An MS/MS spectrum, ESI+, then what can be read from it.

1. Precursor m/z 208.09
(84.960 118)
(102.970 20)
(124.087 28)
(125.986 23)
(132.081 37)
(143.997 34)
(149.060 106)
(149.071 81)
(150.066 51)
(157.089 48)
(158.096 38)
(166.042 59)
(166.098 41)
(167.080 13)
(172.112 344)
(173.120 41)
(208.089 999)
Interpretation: Small ions: 172.112 C12H14N+, 158.096 C11H12N+, 132.081 C9H10N+. No formula scored well. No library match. Observed at 10.4 min.

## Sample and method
Source given for the study: environmental samples
MS platform: Q Exactive
Extract: PPL solid phase extraction
Material: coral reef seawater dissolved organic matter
Setting: coral reef
Data set: Coral Reef DOM - HRAMP
Accession: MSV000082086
